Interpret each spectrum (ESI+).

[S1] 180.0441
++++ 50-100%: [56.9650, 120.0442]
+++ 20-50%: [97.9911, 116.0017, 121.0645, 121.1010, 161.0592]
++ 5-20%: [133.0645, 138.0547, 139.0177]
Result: Probably not a sample metabolite as such: calcium adduct ion, CaC6H10N3O+. This scan alone may not settle the call. Eluted at 348 s.

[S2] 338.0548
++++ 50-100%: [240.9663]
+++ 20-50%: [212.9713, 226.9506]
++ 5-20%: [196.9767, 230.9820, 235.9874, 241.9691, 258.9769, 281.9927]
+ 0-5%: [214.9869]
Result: Reads as inorganic or metal-containing ion. Eluted at 329 s.

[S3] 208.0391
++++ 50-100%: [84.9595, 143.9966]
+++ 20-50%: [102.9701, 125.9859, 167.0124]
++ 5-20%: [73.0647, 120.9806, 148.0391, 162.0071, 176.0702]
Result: Probably not a sample metabolite as such: calcium adduct ion, CaC7H10N3O2+. Eluted at 337 s.

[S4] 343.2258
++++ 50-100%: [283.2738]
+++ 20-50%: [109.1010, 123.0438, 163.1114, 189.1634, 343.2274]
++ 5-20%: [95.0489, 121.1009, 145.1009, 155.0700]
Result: Assigned ions: 189.1634 C14H21+, 163.1114 C11H15O+, 123.0438 C7H7O2+, 109.1010 C8H13+. Composition C22H31O3+; not identified further. Class: Prenol lipids. Eluted at 350 s.

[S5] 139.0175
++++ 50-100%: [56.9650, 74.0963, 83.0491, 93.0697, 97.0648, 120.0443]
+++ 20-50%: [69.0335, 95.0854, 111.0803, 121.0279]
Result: Probably not a sample metabolite as such: calcium adduct ion, CaC4H7N2O+. This scan alone may not settle the call. Eluted at 336 s.

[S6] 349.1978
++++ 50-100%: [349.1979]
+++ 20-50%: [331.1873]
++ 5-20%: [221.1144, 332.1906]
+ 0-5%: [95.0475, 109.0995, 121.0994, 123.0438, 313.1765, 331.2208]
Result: Losses from the precursor: H2O to 331.1873. Assigned ions: 331.1873 C18H28NaO4+, 221.1144 C11H18NaO3+, 123.0438 C7H7O2+, 95.0475 C4H8NaO+. Likely formula C18H30O5 ([M+Na]+, ion C18H30NaO5+). Eluted at 321 s.

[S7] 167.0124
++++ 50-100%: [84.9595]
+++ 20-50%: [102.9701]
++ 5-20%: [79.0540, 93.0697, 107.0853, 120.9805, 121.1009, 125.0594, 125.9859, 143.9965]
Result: Reads as inorganic or metal-containing ion. Eluted at 330 s.

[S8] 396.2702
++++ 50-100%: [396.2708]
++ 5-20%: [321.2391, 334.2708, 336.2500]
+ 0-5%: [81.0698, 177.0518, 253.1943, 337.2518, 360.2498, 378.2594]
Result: Losses from the precursor: H2O to 378.2594, 2 H2O to 360.2498, C2H4O2 to 336.2500, C2H5NO2 to 321.2391. Fragments: 378.2594 C20H37NNaO4+, 336.2500 C18H35NNaO3+, 334.2708 C19H37NNaO2+, 321.2391 C18H34NaO3+, 253.1943 C19H25+, 81.0698 C6H9+. Tentative composition C20H39NNaO5+. Eluted at 341 s.

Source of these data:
Organism: Alternaria
Mass spectrometer: Q Exactive
Preparation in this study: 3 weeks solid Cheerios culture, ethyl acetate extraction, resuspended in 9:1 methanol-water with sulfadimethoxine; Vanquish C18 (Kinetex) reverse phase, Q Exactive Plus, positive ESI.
Extract: ethyl acetate
Time: 3 weeks
Method: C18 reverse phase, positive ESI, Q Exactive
Material: fungal culture extract
Project: Chemical and Genetic Fungal Diversity
Accession: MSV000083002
